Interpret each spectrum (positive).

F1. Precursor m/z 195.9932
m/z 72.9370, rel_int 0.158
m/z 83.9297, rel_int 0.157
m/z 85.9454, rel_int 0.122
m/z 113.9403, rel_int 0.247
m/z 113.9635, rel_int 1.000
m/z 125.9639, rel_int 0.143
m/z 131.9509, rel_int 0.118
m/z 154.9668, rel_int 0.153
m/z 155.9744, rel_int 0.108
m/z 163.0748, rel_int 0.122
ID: Likely inorganic or metal-containing ion. Estimated probability 0.80. RT 38 s.

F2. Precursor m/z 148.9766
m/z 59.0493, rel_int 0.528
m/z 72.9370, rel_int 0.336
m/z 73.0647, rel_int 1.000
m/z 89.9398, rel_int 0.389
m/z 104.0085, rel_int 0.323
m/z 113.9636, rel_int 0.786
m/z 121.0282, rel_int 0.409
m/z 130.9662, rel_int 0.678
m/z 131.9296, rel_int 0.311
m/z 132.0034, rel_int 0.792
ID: Mass differences fit H2O to 130.9662. RT 42 s.

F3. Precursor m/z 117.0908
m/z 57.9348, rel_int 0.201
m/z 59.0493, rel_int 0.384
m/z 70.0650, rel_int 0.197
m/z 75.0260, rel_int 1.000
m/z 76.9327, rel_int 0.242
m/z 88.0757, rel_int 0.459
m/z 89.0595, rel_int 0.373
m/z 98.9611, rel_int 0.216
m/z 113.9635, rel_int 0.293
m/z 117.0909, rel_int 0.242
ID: Mass differences fit C2H4 to 89.0595. Small ions: 89.0595 C4H9O2+, 88.0757 C4H10NO+, 70.0650 C4H8N+, 59.0493 C3H7O+. RT 45 s.

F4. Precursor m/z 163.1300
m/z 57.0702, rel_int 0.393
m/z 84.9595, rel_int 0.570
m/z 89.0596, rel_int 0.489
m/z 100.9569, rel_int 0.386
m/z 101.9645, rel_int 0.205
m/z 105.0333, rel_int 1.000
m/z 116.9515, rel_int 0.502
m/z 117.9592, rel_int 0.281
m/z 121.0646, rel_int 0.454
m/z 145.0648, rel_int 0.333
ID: Small ions: 89.0596 C4H9O2+. RT 47 s.

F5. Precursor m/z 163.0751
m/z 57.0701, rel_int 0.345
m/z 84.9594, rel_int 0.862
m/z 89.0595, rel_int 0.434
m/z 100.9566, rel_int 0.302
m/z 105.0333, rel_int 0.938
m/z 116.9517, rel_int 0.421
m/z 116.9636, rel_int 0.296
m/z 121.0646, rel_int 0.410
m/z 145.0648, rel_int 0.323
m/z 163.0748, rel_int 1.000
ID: Likely formula C10H10O2 ([M+H]+, ion C10H11O2+). RT 47 s.

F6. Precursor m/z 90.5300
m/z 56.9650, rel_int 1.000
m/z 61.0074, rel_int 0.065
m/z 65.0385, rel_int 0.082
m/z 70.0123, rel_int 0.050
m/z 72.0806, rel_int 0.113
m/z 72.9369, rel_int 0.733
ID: Unassigned. RT 47 s.

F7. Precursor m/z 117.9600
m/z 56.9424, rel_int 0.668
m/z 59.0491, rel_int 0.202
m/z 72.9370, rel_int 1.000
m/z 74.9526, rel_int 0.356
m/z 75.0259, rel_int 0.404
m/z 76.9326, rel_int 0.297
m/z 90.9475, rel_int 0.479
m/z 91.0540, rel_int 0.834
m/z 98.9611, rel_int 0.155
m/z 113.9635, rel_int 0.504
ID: Not annotated. RT 48 s.

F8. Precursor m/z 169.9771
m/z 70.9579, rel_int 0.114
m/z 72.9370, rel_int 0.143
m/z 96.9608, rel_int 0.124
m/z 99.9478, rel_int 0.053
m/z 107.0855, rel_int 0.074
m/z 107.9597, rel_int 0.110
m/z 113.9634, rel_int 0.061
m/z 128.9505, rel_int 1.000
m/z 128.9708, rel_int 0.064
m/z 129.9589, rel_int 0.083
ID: Likely iron adduct ion: FeC4H6N2O2+. Estimated probability 0.97. RT 49 s.

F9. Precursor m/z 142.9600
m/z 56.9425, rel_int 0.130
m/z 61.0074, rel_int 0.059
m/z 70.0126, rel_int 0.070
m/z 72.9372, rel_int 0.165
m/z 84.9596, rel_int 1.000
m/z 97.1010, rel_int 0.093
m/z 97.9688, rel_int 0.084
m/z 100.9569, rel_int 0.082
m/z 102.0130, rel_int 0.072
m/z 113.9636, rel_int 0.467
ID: Unassigned. RT 49 s.

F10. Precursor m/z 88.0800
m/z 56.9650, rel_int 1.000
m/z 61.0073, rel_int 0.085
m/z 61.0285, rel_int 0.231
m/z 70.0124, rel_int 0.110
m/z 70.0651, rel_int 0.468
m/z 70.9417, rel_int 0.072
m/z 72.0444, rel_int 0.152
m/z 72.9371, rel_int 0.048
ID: Unknown. RT 49 s.

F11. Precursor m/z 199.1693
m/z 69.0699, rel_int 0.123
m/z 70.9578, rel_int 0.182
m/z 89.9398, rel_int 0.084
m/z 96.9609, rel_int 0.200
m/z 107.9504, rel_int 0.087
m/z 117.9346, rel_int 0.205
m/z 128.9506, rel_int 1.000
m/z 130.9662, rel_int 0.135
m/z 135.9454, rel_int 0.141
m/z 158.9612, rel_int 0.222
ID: Best ion formula, uncertain: C12H23O2+. Some main peaks are unassigned, so the spectrum may be mixed. RT 50 s.

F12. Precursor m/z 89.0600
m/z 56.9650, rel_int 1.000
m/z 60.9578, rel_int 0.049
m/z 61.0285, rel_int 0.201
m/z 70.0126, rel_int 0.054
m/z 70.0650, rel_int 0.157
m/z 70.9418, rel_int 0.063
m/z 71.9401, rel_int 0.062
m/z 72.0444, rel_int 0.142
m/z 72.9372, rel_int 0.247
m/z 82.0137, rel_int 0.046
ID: Mass differences fit C2H4 to 61.0285. Small ions: 61.0285 C2H5O2+. RT 51 s.

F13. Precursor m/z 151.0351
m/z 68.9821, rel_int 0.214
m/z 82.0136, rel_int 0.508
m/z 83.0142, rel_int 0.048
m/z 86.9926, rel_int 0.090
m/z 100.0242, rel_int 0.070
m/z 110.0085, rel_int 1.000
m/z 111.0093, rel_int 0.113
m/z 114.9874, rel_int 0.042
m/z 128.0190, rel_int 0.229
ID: Formula candidates: C3H7N2O5+, score 0.16. RT 52 s.

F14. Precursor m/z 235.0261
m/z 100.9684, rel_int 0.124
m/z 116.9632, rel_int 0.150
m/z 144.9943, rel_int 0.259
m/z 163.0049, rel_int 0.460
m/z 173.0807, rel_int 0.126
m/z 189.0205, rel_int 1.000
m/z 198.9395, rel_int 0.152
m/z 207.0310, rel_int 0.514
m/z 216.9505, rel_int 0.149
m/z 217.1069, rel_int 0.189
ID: Likely metal adduct ion. Estimated probability 0.52. RT 52 s.

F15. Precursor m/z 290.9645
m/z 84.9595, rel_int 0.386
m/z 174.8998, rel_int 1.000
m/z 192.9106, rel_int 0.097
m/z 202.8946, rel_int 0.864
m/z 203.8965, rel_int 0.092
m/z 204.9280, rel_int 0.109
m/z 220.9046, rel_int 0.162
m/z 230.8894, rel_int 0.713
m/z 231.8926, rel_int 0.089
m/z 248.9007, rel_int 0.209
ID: Likely inorganic or metal-containing ion. Estimated probability 0.80. RT 53 s.

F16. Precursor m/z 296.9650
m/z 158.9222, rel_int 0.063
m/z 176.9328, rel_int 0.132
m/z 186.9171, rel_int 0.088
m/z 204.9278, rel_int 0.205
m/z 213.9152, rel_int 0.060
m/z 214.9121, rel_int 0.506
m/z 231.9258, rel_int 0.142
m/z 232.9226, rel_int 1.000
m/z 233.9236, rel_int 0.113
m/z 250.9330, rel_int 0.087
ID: Likely inorganic or metal-containing ion. Estimated probability 0.80. RT 53 s.

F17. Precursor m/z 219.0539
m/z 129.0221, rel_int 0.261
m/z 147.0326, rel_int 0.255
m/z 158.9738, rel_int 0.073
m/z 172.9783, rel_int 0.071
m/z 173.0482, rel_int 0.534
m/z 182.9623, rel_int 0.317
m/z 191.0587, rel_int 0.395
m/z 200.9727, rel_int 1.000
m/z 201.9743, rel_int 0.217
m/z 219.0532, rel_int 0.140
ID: Likely calcium adduct ion: CaC8H14NO2Na+. Estimated probability 0.72. RT 54 s.

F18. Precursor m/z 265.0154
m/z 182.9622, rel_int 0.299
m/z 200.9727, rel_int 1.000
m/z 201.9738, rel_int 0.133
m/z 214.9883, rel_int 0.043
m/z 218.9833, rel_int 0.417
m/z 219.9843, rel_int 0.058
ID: Likely inorganic or metal-containing ion. Estimated probability 0.80. RT 54 s.

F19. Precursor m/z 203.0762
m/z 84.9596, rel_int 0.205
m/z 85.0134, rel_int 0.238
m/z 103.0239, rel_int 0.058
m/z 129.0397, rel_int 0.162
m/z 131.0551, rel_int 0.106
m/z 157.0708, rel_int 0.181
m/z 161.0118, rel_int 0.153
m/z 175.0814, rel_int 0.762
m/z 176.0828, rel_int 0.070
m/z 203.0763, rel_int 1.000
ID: Mass differences fit CO to 175.0814, CH2O2 to 157.0708. RT 55 s.

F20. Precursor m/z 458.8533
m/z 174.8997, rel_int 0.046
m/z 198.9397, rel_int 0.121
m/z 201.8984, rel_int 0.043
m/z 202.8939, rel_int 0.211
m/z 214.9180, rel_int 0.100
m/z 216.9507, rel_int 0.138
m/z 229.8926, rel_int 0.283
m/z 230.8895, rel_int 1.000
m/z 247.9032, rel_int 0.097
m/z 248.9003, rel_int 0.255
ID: Likely inorganic or metal-containing ion. Estimated probability 0.80. RT 55 s.

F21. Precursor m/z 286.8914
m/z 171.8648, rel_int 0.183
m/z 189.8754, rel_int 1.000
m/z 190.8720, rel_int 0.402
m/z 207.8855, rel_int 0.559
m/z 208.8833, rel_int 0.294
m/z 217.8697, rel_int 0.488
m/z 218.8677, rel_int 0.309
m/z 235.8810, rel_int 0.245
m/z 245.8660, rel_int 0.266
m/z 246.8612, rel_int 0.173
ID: Likely inorganic or metal-containing ion. Estimated probability 0.65. RT 56 s.

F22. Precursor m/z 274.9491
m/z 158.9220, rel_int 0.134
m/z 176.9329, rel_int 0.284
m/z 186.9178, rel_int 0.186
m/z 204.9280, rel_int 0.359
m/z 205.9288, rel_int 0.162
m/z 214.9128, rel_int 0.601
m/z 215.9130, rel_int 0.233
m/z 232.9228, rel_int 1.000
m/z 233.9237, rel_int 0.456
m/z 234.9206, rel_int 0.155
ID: Likely inorganic or metal-containing ion. Estimated probability 0.80. RT 56 s.

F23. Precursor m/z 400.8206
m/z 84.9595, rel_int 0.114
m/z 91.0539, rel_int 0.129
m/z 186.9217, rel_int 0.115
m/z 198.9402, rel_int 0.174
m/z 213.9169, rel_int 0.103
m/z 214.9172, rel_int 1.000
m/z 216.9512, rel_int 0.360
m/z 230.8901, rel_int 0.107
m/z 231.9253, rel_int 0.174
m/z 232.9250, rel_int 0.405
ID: Likely inorganic or metal-containing ion. Estimated probability 0.65. RT 56 s.

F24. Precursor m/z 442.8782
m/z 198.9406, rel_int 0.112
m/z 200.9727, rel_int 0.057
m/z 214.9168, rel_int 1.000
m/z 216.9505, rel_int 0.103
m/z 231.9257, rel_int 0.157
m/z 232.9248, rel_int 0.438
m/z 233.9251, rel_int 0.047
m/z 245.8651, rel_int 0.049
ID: Likely inorganic or metal-containing ion. Estimated probability 0.80. RT 57 s.

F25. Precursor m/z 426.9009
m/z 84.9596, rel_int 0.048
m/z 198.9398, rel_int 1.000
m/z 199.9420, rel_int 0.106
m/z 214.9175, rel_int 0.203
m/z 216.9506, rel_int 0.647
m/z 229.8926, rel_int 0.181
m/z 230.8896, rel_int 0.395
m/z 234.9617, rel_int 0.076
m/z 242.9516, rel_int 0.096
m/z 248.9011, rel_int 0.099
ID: Likely inorganic or metal-containing ion. Estimated probability 0.80. RT 57 s.

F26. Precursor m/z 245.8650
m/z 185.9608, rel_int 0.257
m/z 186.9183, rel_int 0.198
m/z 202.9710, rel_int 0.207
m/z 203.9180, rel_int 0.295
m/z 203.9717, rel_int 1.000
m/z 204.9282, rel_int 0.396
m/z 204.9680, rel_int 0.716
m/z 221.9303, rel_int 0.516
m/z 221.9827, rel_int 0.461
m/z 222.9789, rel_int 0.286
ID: Likely inorganic or metal-containing ion. Estimated probability 0.80. RT 57 s.

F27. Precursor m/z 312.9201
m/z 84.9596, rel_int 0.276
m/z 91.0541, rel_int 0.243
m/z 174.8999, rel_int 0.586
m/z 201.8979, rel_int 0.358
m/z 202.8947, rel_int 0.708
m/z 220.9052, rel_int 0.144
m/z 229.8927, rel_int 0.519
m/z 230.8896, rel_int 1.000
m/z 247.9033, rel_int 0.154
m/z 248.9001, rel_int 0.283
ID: Likely inorganic or metal-containing ion. Estimated probability 0.80. RT 58 s.

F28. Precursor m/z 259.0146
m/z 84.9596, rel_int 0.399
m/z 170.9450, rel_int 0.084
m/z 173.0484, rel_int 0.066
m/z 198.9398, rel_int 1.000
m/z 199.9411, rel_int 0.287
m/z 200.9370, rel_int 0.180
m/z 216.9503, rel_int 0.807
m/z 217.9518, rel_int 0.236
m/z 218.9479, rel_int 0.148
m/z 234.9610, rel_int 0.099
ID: Likely inorganic or metal-containing ion. Estimated probability 0.80. RT 58 s.

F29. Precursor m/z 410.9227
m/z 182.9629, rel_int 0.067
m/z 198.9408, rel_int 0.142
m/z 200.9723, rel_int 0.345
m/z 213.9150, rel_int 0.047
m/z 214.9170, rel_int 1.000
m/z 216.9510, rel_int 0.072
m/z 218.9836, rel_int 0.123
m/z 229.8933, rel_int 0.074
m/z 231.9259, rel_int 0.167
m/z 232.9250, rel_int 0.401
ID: Likely inorganic or metal-containing ion. Estimated probability 0.80. RT 58 s.

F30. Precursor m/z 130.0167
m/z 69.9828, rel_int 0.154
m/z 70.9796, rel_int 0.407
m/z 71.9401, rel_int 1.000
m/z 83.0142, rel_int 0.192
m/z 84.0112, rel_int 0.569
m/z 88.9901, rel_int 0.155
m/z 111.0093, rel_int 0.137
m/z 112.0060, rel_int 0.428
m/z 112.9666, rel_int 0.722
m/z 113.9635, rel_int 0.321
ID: Mass differences fit H2O to 112.0060, CH2O2 to 84.0112. RT 60 s.

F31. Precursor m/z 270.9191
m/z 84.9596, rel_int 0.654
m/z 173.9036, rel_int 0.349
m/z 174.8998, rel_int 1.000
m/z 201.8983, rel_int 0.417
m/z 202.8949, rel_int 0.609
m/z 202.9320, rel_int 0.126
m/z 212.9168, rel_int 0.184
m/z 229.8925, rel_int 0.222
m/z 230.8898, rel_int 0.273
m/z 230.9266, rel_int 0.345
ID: Likely inorganic or metal-containing ion. Estimated probability 0.80. RT 60 s.

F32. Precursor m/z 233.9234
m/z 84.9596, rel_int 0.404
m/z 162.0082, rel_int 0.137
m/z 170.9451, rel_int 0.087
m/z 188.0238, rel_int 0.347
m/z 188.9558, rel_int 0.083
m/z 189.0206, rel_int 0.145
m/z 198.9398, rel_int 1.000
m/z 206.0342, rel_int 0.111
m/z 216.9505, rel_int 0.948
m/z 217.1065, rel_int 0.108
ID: Likely inorganic or metal-containing ion. Estimated probability 0.80. RT 61 s.

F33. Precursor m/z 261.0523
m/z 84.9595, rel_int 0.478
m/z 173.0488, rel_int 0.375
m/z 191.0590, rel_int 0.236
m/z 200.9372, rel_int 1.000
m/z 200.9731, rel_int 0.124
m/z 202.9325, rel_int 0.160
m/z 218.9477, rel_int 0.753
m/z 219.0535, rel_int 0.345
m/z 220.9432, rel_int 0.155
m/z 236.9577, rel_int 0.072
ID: Likely inorganic or metal-containing ion. Estimated probability 0.80. RT 61 s.

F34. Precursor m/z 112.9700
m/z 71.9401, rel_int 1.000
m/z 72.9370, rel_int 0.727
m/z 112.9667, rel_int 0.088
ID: Likely inorganic or metal-containing ion. This scan alone may not settle the call. Estimated probability 0.78. RT 62 s.

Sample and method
Listed for the study as a whole: Bacteria, Fungi
Acquired on: Q Exactive Plus
Preparation in this study: Wood shavings (20 mg) extracted in 50/50 methanol/water overnight; swabs extracted in ethanol; dried and reconstituted in 5% acetonitrile/water with 0.1% formic acid; reverse phase LC-MS/MS on Q Exactive Plus.
Method: reverse phase LC-MS/MS, Q Exactive Plus
Extract: 50% methanol soak
Material: wood shavings extract
Data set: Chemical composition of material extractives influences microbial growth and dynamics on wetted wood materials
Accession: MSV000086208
